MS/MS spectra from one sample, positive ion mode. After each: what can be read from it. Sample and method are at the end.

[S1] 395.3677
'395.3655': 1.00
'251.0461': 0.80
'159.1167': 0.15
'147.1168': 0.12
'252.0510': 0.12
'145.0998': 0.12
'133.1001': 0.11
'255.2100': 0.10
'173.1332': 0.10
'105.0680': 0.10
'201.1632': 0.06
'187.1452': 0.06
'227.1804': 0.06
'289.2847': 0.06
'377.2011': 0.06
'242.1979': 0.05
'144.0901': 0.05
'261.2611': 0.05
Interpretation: Best ion formula, uncertain: C29H47+. A better scan would help confirm this. Eluted at 7.2 min.

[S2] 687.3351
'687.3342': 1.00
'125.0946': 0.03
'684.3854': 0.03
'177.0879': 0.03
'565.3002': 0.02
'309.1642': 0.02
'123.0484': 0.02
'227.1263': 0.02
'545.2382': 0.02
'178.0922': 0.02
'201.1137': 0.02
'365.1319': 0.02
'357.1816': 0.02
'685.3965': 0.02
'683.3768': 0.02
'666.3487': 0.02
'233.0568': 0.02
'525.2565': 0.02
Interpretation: Best ion formula, uncertain: C35H52NaO12+. Eluted at 7.1 min.

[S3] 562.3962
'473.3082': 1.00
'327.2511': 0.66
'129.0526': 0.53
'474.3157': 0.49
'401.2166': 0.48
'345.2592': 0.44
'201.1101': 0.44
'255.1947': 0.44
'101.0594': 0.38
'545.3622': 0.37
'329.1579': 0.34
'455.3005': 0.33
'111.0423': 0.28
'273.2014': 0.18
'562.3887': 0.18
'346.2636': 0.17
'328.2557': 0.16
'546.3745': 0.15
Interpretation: Best ion formula, uncertain: C29H56NO9+. Eluted at 7.0 min.
Peaks:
- 101.0594 C5H9O2+
- 111.0423 C6H7O2+
- 129.0526 C6H9O3+
- 201.1101 C10H17O4+
- 255.1947 C15H27O3+
- 273.2014 C15H29O4+
- 327.2511 C19H35O4+
- 345.2592 C19H37O5+
- 473.3082 C25H45O8+ (C4H11NO lost)
- 474.3157 C28H44NO5+ (CH12O4 lost)
- 545.3622 C29H53O9+ (NH3 lost)
- 562.3887 C29H56NO9+ precursor

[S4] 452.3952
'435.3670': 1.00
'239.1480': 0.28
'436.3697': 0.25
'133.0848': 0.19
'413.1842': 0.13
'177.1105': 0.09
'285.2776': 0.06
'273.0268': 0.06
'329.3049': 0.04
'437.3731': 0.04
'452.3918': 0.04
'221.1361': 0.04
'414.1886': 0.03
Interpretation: [M+NH4]+ of C24H50O6; a weak lead is CCCCCCCCCCCCCCOCCOCCOCCOCCOCCO or something close to it. Eluted at 7.4 min.
Peaks:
- 239.1480 C10H23O6+
- 435.3670 C24H51O6+ (NH3 lost)
- 452.3918 C24H54NO6+ precursor
Ranked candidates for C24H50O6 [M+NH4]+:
- CCCCCCCCCCCCCCOCCOCCOCCOCCOCCO (64%)
- none of these (36%)

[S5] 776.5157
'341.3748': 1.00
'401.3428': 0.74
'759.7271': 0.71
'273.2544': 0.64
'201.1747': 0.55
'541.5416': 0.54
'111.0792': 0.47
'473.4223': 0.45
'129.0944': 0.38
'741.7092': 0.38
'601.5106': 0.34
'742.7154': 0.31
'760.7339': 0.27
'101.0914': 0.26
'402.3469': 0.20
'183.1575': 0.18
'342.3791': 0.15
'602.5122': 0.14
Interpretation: Best ion formula, uncertain: C40H74NO13+. A better scan would help confirm this. Eluted at 7.7 min.
Peaks:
- 111.0792 C7H11O+
- 273.2544 C20H33+
- 341.3748 C23H49O+
- 401.3428 C27H45O2+
- 473.4223 C28H57O5+
- 601.5106 C39H69O4+

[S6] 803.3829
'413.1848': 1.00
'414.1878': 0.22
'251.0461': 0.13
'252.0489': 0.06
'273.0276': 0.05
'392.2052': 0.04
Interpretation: Best ion formula, uncertain: C44H62NaO8P2+. Eluted at 7.4 min.

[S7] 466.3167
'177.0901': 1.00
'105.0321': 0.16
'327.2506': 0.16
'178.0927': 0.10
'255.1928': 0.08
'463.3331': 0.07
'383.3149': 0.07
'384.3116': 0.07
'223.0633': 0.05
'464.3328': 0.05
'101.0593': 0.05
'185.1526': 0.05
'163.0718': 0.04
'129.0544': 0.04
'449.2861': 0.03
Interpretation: Ion C26H44NO6+, likely [M+NH4]+ of C26H40O6; structure open. Eluted at 7.9 min.
Peaks:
- 101.0593 C5H9O2+
- 105.0321 C7H5O+
- 177.0901 C11H13O2+
- 185.1526 C11H21O2+
- 255.1928 C15H27O3+
- 327.2506 C19H35O4+
- 383.3149 C23H43O4+ (C3HNO2 lost)
- 384.3116 C22H42NO4+ (C4H2O2 lost)

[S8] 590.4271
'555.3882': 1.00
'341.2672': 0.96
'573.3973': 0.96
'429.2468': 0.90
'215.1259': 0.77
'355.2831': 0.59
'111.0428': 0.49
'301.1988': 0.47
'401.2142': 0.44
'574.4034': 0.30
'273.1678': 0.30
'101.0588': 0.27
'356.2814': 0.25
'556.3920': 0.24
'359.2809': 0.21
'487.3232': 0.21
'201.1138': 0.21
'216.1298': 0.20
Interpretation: Best ion formula, uncertain: C31H60NO9+. Eluted at 7.5 min.
Peaks:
- 101.0588 C5H9O2+
- 111.0428 C6H7O2+
- 215.1259 C11H19O4+
- 273.1678 C14H25O5+
- 301.1988 C16H29O5+
- 341.2672 C20H37O4+
- 355.2831 C21H39O4+
- 356.2814 C20H38NO4+
- 359.2809 C20H39O5+
- 487.3232 C26H47O8+
- 555.3882 C31H55O8+ (H2O + NH3 lost)
- 573.3973 C31H57O9+ (NH3 lost)

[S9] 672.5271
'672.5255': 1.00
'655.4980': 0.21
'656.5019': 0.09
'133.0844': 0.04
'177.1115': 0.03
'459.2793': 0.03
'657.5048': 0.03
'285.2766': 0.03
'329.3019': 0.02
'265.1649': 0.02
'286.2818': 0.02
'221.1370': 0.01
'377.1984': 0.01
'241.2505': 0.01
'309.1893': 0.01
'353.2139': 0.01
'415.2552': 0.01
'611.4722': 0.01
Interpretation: [M+NH4]+ of C34H70O11; a weak lead is CCCCCCCCCCCCCCOCCOCCOCCOCCOCCOCCOCCOCCOCCOCCO or something close to it. Likely class: Organooxygen compounds. Eluted at 7.3 min.
Peaks:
- 133.0844 C6H13O3+
- 177.1115 C8H17O4+
- 221.1370 C10H21O5+
- 241.2505 C16H33O+
- 265.1649 C12H25O6+
- 285.2766 C18H37O2+
- 309.1893 C14H29O7+
- 329.3019 C20H41O3+
- 353.2139 C16H33O8+
- 415.2552 C18H39O10+
- 459.2793 C20H43O11+
- 611.4722 C32H67O10+ (C2H7NO lost)
- 655.4980 C34H71O11+ (NH3 lost)
- 672.5255 C34H74NO11+ precursor
Ranked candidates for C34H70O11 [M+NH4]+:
- CCCCCCCCCCCCCCOCCOCCOCCOCCOCCOCCOCCOCCOCCOCCO (53%)
- none of these (47%)

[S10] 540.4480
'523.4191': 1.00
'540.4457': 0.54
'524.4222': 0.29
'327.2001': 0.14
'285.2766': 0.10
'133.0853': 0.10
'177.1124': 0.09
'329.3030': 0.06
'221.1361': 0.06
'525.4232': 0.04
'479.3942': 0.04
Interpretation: [M+NH4]+ of C28H58O8; a weak lead is CCCCCCCCCCCCCCOCCOCCOCCOCCOCCOCCOCCO or something close to it. Likely class: Organooxygen compounds. Eluted at 7.3 min.
Peaks:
- 285.2766 C18H37O2+
- 327.2001 C14H31O8+
- 523.4191 C28H59O8+ (NH3 lost)
- 540.4457 C28H62NO8+ precursor
Ranked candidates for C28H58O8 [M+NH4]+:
- CCCCCCCCCCCCCCOCCOCCOCCOCCOCCOCCOCCO (65%)
- none of these (35%)

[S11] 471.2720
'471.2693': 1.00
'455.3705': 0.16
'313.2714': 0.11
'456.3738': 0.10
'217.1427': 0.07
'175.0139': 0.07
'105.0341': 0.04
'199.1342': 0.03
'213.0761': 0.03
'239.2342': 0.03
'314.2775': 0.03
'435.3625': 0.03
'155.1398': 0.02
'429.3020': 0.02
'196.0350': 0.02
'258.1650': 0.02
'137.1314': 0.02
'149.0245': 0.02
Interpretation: Best ion formula, uncertain: C26H40NaO6+. This ion alone may not settle the call. Eluted at 7.9 min.

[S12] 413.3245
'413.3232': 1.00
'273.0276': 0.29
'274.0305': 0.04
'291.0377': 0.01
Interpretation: Best ion formula, uncertain: C22H46NaO5+. This ion alone may not settle the call. Eluted at 7.4 min.

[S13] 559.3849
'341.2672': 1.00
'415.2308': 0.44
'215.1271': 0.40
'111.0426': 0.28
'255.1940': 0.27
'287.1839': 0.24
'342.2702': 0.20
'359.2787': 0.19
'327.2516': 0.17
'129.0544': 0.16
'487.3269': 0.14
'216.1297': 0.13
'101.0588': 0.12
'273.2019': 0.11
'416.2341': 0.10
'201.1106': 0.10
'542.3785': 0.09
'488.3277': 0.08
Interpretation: Ion C30H55O9+, likely [M+H]+ of C30H54O9; structure open. Eluted at 7.2 min.
Peaks:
- 101.0588 C5H9O2+
- 111.0426 C6H7O2+
- 129.0544 C6H9O3+
- 201.1106 C10H17O4+
- 215.1271 C11H19O4+
- 255.1940 C15H27O3+
- 273.2019 C15H29O4+
- 287.1839 C15H27O5+
- 327.2516 C19H35O4+
- 341.2672 C20H37O4+
- 359.2787 C20H39O5+
- 415.2308 C21H35O8+
- 487.3269 C26H47O8+ (C4H8O lost)

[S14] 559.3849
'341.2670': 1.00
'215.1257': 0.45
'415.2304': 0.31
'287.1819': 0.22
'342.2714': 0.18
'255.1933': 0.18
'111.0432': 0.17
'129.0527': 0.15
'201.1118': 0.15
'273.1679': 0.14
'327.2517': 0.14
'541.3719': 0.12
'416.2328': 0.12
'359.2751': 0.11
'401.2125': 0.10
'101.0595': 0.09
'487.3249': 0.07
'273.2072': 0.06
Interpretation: Ion C30H55O9+, likely [M+H]+ of C30H54O9; structure open. Eluted at 7.2 min.
Peaks:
- 101.0595 C5H9O2+
- 111.0432 C6H7O2+
- 129.0527 C6H9O3+
- 201.1118 C10H17O4+
- 215.1257 C11H19O4+
- 255.1933 C15H27O3+
- 273.1679 C14H25O5+
- 273.2072 C15H29O4+
- 287.1819 C15H27O5+
- 327.2517 C19H35O4+
- 341.2670 C20H37O4+
- 359.2751 C20H39O5+
- 401.2125 C20H33O8+
- 415.2304 C21H35O8+
- 487.3249 C26H47O8+ (C4H8O lost)
- 541.3719 C30H53O8+ (H2O lost)

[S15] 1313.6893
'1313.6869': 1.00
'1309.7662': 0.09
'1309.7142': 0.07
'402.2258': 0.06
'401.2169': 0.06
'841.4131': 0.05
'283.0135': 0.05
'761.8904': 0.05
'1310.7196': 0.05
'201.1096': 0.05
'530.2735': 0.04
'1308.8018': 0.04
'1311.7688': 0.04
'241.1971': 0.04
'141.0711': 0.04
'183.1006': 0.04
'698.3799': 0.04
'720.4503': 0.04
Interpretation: Best ion formula, uncertain: C64H106NaO26+. This ion alone may not settle the call. Eluted at 7.0 min.

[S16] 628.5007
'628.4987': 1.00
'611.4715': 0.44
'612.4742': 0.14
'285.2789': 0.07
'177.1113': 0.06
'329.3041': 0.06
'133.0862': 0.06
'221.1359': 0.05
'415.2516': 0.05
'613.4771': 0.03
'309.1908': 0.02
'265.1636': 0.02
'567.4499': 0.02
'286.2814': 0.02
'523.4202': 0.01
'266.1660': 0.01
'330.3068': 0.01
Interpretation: [M+NH4]+ of C32H66O10; a weak lead is CCCCCCCCCCCCCCOCCOCCOCCOCCOCCOCCOCCOCCOCCO or something close to it. Eluted at 7.3 min.
Peaks:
- 133.0862 C6H13O3+
- 177.1113 C8H17O4+
- 221.1359 C10H21O5+
- 265.1636 C12H25O6+
- 285.2789 C18H37O2+
- 309.1908 C14H29O7+
- 329.3041 C20H41O3+
- 415.2516 C18H39O10+
- 611.4715 C32H67O10+ (NH3 lost)
- 628.4987 C32H70NO10+ precursor
Ranked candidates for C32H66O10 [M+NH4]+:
- CCCCCCCCCCCCCCOCCOCCOCCOCCOCCOCCOCCOCCOCCO (52%)
- none of these (48%)

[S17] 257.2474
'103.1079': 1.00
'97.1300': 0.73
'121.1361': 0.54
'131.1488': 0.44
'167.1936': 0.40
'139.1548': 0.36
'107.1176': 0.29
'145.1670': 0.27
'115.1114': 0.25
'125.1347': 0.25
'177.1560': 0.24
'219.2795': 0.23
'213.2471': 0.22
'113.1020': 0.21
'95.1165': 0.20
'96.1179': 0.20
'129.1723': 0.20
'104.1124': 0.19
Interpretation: Best ion formula, uncertain: C16H33O2+. A better scan would help confirm this. Much of the strong signal is not assigned to this ion. Eluted at 7.7 min.

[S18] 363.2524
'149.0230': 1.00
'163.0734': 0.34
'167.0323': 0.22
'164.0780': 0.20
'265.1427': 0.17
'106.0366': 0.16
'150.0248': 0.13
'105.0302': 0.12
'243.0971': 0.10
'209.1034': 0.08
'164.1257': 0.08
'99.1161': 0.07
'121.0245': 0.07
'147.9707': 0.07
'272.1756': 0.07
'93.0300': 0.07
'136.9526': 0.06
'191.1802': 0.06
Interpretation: [M+H]+ of C22H34O4; a weak lead is Diheptyl phthalate, CCCCCCCOC(=O)c1ccccc1C(=O)OCCCCCCC or something close to it. Likely class: Benzene and substituted derivatives. Eluted at 7.9 min.
Peaks:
- 99.1161 C7H15+
- 149.0230 C8H5O3+
- 163.0734 C10H11O2+
- 167.0323 C8H7O4+
- 191.1802 C14H23+
- 265.1427 C15H21O4+ (C7H14 lost)
Ranked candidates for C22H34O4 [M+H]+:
- diheptyl benzene-1,4-dicarboxylate, CCCCCCCOC(=O)c1ccc(C(=O)OCCCCCCC)cc1 (9%)
- bis(5-methylhexyl) benzene-1,4-dicarboxylate, CC(C)CCCCOC(=O)c1ccc(C(=O)OCCCCC(C)C)cc1 (5%)
- Diheptyl phthalate, CCCCCCCOC(=O)c1ccccc1C(=O)OCCCCCCC (5%)
- bis(2,4-dimethylpentan-3-yl) benzene-1,4-dicarboxylate, CC(C)C(OC(=O)c1ccc(C(=O)OC(C(C)C)C(C)C)cc1)C(C)C (5%)
- bis(2-methylhexyl) benzene-1,4-dicarboxylate, CCCCC(C)COC(=O)c1ccc(C(=O)OCC(C)CCCC)cc1 (3%)
- none of these (73%)

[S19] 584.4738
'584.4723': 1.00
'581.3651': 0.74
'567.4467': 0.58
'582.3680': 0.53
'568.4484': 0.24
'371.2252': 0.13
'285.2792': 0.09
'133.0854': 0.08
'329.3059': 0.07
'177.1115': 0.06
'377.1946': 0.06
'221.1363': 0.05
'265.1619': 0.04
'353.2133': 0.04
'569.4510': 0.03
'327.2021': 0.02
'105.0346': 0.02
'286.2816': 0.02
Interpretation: Composition C30H66NO9+; not identified further. Eluted at 7.3 min.

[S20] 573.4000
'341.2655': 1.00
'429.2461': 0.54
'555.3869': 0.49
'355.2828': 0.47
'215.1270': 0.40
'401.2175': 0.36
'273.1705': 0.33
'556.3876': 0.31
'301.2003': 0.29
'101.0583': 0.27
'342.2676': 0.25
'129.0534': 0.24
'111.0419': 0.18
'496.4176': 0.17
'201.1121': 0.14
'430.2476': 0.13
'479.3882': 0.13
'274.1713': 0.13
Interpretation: Ion C31H57O9+, likely [M+H]+ of C31H56O9; structure open. Eluted at 7.5 min.
Peaks:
- 101.0583 C5H9O2+
- 111.0419 C6H7O2+
- 129.0534 C6H9O3+
- 201.1121 C10H17O4+
- 215.1270 C11H19O4+
- 273.1705 C14H25O5+
- 301.2003 C16H29O5+
- 341.2655 C20H37O4+
- 355.2828 C21H39O4+
- 401.2175 C20H33O8+
- 429.2461 C22H37O8+
- 555.3869 C31H55O8+ (H2O lost)

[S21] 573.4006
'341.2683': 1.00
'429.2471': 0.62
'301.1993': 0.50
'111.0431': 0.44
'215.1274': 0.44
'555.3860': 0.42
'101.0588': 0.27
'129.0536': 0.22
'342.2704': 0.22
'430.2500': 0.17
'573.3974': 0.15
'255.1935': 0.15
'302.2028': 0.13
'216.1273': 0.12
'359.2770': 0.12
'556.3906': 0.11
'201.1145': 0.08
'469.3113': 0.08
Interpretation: Ion C31H57O9+, likely [M+H]+ of C31H56O9; structure open. Eluted at 7.6 min.
Peaks:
- 101.0588 C5H9O2+
- 111.0431 C6H7O2+
- 129.0536 C6H9O3+
- 215.1274 C11H19O4+
- 255.1935 C15H27O3+
- 301.1993 C16H29O5+
- 341.2683 C20H37O4+
- 359.2770 C20H39O5+
- 429.2471 C22H37O8+
- 469.3113 C26H45O7+
- 555.3860 C31H55O8+ (H2O lost)
- 573.3974 C31H57O9+ precursor

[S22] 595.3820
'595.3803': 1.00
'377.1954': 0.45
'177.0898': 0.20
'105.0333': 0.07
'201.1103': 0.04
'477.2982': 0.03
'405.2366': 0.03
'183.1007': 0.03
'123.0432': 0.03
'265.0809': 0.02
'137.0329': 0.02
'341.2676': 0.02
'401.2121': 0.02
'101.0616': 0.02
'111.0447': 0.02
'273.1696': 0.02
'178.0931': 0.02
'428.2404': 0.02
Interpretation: Ion C31H56NaO9+, likely [M+Na]+ of C31H56O9; structure open. This ion alone may not settle the call. Eluted at 7.5 min.
Peaks:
- 105.0333 C7H5O+
- 111.0447 C6H7O2+
- 123.0432 C7H7O2+
- 177.0898 C11H13O2+
- 183.1007 C10H15O3+
- 273.1696 C14H25O5+
- 377.1954 C19H30NaO6+
- 595.3803 C31H56NaO9+ precursor

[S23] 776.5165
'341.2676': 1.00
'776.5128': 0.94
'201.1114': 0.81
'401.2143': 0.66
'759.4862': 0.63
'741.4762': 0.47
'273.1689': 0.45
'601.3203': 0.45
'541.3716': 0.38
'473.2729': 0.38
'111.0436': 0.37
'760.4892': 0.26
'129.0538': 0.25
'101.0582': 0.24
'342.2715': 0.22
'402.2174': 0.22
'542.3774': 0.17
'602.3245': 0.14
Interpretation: Ion C40H74NO13+, likely [M+NH4]+ of C40H70O13; structure open. Eluted at 7.7 min.
Peaks:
- 101.0582 C5H9O2+
- 111.0436 C6H7O2+
- 129.0538 C6H9O3+
- 201.1114 C10H17O4+
- 273.1689 C14H25O5+
- 341.2676 C20H37O4+
- 401.2143 C20H33O8+
- 473.2729 C24H41O9+
- 541.3716 C30H53O8+
- 741.4762 C40H69O12+ (H2O + NH3 lost)
- 759.4862 C40H71O13+ (NH3 lost)
- 776.5128 C40H74NO13+ precursor

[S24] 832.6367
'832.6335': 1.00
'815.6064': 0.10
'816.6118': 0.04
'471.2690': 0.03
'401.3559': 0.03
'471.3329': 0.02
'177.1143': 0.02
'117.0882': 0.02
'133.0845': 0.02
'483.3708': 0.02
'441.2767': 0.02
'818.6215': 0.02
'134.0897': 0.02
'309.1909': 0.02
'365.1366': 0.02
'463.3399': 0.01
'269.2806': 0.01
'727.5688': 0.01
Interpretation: Composition C42H90NO14+; not identified further. A better scan would help confirm this. Eluted at 7.8 min.

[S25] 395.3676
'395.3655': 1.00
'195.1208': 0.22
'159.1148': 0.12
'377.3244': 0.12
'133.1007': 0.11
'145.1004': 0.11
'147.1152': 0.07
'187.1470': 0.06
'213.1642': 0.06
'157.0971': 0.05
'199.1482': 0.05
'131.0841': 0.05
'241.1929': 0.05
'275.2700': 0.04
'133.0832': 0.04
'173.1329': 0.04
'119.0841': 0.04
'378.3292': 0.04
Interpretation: Best ion formula, uncertain: C29H47+. A better scan would help confirm this. Eluted at 7.1 min.
Peaks:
- 119.0841 C9H11+
- 131.0841 C10H11+
- 133.1007 C10H13+
- 145.1004 C11H13+
- 147.1152 C11H15+
- 159.1148 C12H15+
- 173.1329 C13H17+
- 187.1470 C14H19+
- 199.1482 C15H19+
- 213.1642 C16H21+
- 241.1929 C18H25+
- 275.2700 C20H35+
- 395.3655 C29H47+ precursor
Ranked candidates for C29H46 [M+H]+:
- CCC(C=CC(C)C1CCC2C3CC=C4C=CCCC4(C)C3CCC12C)C(C)C (7%)
- CCC(C=CC(C)C1CCC2C3CC=C4CC=CCC4(C)C3CCC12C)C(C)C (7%)
- C=CC(C=CC(C)C1CCC2C3CC=C4CCCCC4(C)C3CCC12C)C(C)C (5%)
- CC=C(CCC(C)C1CCC2C3CC=C4C=CCCC4(C)C3CCC12C)C(C)C (5%)
- none of these (76%)

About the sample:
Organism: Homo sapiens
Acquired on: maXis
Material: skin swab
Title: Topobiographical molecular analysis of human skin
